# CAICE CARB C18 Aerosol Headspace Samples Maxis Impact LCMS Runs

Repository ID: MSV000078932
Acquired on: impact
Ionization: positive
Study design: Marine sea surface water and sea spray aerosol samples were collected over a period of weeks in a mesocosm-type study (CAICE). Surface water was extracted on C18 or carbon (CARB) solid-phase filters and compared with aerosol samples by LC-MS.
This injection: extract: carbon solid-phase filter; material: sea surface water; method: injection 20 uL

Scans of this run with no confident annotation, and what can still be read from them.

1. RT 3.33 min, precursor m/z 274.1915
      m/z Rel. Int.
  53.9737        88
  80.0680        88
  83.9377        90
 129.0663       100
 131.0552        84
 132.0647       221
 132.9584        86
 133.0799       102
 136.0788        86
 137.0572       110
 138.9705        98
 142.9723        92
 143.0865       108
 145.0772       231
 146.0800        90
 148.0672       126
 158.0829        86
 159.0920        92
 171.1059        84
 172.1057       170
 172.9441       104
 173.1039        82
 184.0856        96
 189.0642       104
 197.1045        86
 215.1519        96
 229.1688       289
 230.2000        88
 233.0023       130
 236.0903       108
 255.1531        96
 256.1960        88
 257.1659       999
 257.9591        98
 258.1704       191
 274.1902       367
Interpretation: Likely formula C16H23N3O ([M+H]+, ion C16H24N3O+). A better scan would help confirm this. (p = 0.75).
Annotated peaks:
  274.1902: precursor
  257.1659: C16H21N2O+ loss of NH3
  229.1688: C15H21N2+ loss of CH3NO
  215.1519: C14H19N2+ loss of C2H5NO
  159.0920: C10H11N2+ loss of C6H13NO
  145.0772: C9H9N2+ loss of C7H15NO
  143.0865: C11H11+ loss of C5H13N3O

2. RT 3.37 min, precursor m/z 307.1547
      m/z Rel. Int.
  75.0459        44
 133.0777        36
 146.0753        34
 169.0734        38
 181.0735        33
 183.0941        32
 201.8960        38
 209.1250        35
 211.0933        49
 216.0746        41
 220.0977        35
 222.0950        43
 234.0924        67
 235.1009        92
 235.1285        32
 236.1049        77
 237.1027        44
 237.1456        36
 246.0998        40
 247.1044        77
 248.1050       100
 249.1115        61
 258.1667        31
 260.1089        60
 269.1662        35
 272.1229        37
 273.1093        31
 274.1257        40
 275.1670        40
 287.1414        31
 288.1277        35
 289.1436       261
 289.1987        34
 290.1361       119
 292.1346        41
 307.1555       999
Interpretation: Mass differences fit H2O to 289.1436. Small ions: 75.0459 C3H7O2+.

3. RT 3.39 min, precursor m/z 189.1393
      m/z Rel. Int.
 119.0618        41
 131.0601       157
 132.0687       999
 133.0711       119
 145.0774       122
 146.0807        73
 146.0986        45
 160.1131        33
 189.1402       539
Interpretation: Tentatively 2-pentyl-1H-benzimidazole, CCCCCc1nc2ccccc2[nH]1 (C12H16N2, [M+H]+). A better scan would help confirm this. (p = 0.58).
Ranked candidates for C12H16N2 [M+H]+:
  2-pentyl-1H-benzimidazole, CCCCCc1nc2ccccc2[nH]1 (0.58)
  2-(3-methylbutyl)-1H-pyrrolo[2,3-b]pyridine, CC(C)CCc1cc2cccnc2[nH]1 (0.05)
  none of these (0.37)
Annotated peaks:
  189.1402: precursor
  145.0774: C9H9N2+ loss of C3H8
  131.0601: C8H7N2+ loss of C4H10
  119.0618: C7H7N2+ loss of C5H10

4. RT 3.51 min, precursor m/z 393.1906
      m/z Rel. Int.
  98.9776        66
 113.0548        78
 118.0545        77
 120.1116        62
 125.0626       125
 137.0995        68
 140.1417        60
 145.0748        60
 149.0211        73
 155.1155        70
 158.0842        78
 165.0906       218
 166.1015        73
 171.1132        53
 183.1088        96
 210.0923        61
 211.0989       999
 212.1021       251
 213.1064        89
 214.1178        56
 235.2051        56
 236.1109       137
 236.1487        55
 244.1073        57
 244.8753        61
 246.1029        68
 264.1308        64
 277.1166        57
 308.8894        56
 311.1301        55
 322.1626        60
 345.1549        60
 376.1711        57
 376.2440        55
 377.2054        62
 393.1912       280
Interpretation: Best ion formula, uncertain: C21H29O7+. A better scan would help confirm this. (p = 0.73).
Annotated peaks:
  393.1912: precursor
  311.1301: C19H19O4+ loss of C2H10O3
  211.0989: C11H15O4+ loss of C10H14O3
  165.0906: C10H13O2+

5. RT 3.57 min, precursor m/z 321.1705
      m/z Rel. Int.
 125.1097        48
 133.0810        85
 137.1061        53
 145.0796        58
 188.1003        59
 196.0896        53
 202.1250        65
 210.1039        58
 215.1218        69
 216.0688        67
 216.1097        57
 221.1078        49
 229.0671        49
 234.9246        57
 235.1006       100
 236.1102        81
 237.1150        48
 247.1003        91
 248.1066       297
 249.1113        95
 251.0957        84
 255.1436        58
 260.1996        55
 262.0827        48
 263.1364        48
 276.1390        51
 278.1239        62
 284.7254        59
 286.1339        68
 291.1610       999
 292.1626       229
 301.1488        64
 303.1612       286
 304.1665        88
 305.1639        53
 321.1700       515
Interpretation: Mass differences fit H2O to 303.1612, CH2O to 291.1610. Candidate ion formulas, none certain: C18H26ClN2O+ 0.16.

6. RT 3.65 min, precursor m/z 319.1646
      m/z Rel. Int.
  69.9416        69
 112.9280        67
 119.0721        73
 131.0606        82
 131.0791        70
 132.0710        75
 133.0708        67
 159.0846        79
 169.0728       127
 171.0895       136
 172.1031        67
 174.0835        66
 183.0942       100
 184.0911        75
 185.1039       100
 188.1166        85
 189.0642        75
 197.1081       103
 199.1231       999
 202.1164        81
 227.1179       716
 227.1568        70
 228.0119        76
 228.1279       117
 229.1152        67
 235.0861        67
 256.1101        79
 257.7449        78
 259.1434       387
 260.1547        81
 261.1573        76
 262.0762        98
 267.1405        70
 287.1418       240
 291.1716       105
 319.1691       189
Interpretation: Best ion formula, uncertain: C17H23N2O4+. (p = 0.59).
Annotated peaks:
  291.1716: C16H23N2O3+ loss of CO
  287.1418: C16H19N2O3+ loss of CH4O
  261.1573: C15H21N2O2+ loss of C2H2O2
  259.1434: C15H19N2O2+ loss of C2H4O2
  235.0861: C15H11N2O+ loss of C2H12O3
  227.1568: C15H19N2+ loss of C2H4O4
  227.1179: C14H15N2O+ loss of C3H8O3
  199.1231: C13H15N2+ loss of C4H8O4
  197.1081: C13H13N2+ loss of C4H10O4
  189.0642: C10H9N2O2+ loss of C7H14O2
  131.0606: C8H7N2+ loss of C9H16O4

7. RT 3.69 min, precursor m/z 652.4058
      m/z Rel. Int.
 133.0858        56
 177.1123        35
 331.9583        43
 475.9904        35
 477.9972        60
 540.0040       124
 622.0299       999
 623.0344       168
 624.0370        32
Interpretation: Best ion formula, uncertain: C28H62NO15+. A better scan would help confirm this. Much of the strong signal is not assigned to this ion.

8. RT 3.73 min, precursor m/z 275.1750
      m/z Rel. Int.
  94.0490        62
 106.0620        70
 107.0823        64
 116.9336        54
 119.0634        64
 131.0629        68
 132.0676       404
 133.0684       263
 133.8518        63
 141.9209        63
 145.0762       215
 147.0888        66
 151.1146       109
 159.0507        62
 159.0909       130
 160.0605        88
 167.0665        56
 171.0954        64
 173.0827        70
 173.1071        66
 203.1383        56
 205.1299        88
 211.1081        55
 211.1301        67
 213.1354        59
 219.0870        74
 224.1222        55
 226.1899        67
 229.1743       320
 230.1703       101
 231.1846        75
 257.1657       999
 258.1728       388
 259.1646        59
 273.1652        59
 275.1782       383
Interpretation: Likely formula C16H22N2O2 ([M+H]+, ion C16H23N2O2+). A better scan would help confirm this. (p = 0.74).
Annotated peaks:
  275.1782: precursor
  257.1657: C16H21N2O+ loss of H2O
  231.1846: C15H23N2+ loss of CO2
  173.1071: C11H13N2+ loss of C5H10O2
  159.0909: C10H11N2+ loss of C6H12O2
  145.0762: C9H9N2+ loss of C7H14O2
  107.0823: C3H11N2O2+ loss of C13H12

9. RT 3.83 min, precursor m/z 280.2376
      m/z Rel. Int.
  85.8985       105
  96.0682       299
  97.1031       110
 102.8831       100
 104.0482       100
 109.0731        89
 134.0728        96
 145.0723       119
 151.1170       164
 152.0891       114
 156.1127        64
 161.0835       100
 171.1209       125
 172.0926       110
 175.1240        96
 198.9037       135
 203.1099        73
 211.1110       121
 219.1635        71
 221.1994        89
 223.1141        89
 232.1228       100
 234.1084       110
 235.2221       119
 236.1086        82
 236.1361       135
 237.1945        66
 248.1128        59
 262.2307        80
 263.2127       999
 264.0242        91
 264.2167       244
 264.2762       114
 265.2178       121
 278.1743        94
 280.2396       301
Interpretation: Mass differences fit NH3 to 263.2127. Candidate ion formulas, none certain: C16H30N3O+ 0.74. The first would be C16H29N3O as [M+H]+. Assuming C16H30N3O+: assigned ions: 263.2127 C16H27N2O+, 262.2307 C16H28N3+, 237.1945 C14H25N2O+, 221.1994 C14H25N2+, 156.1127 C7H14N3O+, 104.0482 C7H6N+, 97.1031 C7H13+.

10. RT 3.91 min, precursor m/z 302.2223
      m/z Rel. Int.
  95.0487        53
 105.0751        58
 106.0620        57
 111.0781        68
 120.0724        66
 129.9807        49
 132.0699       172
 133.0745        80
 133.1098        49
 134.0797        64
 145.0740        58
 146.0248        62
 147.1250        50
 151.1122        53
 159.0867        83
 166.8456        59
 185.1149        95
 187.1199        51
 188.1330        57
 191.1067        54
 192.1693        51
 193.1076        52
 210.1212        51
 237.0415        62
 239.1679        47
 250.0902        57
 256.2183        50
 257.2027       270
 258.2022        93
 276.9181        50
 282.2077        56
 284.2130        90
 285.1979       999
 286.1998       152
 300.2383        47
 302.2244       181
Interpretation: Likely formula C18H27N3O ([M+H]+, ion C18H28N3O+). A better scan would help confirm this. (p = 0.87).
Ranked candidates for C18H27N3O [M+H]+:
  NC(=O)CCCCCCCCCCc1nc2ccccc2[nH]1 (in silico) (0.17)
  none of these (0.83)
Annotated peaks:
  302.2244: precursor
  285.1979: C18H25N2O+ loss of NH3
  284.2130: C18H26N3+ loss of H2O
  257.2027: C17H25N2+ loss of CH3NO
  151.1122: C10H15O+ loss of C8H13N3
  95.0487: C6H7O+

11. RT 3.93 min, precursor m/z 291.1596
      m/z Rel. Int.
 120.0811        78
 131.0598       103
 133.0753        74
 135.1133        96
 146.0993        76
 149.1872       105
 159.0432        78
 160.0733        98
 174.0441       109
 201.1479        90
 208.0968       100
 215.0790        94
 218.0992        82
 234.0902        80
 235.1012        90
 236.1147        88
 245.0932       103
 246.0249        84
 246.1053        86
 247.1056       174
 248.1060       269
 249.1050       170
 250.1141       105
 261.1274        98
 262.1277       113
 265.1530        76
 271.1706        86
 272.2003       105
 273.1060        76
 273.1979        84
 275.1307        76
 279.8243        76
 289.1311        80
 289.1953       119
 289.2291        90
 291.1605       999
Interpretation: Composition C18H19N4+; not identified further. A better scan would help confirm this.

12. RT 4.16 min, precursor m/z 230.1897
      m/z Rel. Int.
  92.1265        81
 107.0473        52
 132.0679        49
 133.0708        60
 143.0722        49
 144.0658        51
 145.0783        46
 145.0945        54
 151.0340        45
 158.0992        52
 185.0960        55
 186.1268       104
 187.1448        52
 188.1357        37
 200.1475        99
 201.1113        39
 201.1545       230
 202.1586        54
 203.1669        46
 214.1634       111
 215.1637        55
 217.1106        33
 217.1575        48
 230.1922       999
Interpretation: Best ion formula, uncertain: C16H24N+. A better scan would help confirm this.

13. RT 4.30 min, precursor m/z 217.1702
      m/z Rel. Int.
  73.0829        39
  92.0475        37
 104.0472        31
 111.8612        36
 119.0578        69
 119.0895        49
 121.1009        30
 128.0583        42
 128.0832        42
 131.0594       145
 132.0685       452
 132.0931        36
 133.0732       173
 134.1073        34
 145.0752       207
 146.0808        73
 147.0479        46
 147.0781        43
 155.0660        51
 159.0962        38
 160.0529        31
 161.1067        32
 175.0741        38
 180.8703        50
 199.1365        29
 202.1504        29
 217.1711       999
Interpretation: Likely formula C14H20N2 ([M+H]+, ion C14H21N2+). A better scan would help confirm this. (p = 0.83).
Ranked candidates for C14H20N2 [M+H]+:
  2-heptyl-1H-benzimidazole, CCCCCCCc1nc2ccccc2[nH]1 (0.13)
  none of these (0.87)
Annotated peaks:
  217.1711: precursor
  161.1067: C10H13N2+ loss of C4H8
  145.0752: C9H9N2+ loss of C5H12
  131.0594: C8H7N2+ loss of C6H14
  121.1009: C9H13+ loss of C5H8N2

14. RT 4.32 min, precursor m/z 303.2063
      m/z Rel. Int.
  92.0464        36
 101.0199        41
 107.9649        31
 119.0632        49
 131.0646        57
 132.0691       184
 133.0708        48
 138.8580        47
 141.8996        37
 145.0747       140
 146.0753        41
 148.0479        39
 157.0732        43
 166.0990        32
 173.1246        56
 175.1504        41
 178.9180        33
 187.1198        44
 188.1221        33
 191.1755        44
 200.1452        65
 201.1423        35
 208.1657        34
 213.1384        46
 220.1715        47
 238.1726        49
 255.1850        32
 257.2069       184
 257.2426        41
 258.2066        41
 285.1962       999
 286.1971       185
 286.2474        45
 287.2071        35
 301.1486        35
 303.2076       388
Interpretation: Likely formula C18H26N2O2 ([M+H]+, ion C18H27N2O2+). A better scan would help confirm this. (p = 0.76).
Annotated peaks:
  303.2076: precursor
  285.1962: C18H25N2O+ loss of H2O
  220.1715: C14H22NO+ loss of C4H5NO
  213.1384: C14H17N2+ loss of C4H10O2
  200.1452: C14H18N+ loss of C4H9NO2
  145.0747: C9H9N2+ loss of C9H18O2

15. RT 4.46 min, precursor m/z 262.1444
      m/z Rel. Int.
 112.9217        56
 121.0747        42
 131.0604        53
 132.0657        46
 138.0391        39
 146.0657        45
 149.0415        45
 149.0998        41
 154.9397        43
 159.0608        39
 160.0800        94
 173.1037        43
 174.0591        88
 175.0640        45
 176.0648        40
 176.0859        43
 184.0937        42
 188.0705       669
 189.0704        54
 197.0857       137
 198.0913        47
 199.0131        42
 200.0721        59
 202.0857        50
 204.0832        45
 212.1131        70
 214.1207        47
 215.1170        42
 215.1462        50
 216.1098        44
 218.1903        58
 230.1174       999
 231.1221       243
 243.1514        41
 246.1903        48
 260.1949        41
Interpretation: Best ion formula, uncertain: C15H20NO3+. (p = 0.59).
Annotated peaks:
  230.1174: C14H16NO2+ loss of CH4O
  214.1207: C14H16NO+ loss of CH4O2
  202.0857: C12H12NO2+ loss of C3H8O
  200.0721: C12H10NO2+ loss of C3H10O
  188.0705: C11H10NO2+ loss of C4H10O
  132.0657: C5H10NO3+ loss of C10H10

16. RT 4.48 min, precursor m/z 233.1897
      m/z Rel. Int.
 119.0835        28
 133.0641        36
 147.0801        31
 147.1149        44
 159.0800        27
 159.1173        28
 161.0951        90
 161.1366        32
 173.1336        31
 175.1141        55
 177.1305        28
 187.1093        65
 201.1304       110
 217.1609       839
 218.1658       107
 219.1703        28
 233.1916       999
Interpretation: Likely formula C16H24O ([M+H]+, ion C16H25O+). (p = 0.77).
Ranked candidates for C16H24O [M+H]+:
  1-(3,5-ditert-butylphenyl)ethanone, CC(=O)c1cc(C(C)(C)C)cc(C(C)(C)C)c1 (0.10)
  none of these (0.90)
Annotated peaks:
  233.1916: precursor
  217.1609: C15H21O+ loss of CH4
  161.0951: C11H13O+ loss of C5H12
  147.1149: C11H15+ loss of C5H10O
  133.0641: C9H9O+ loss of C7H16
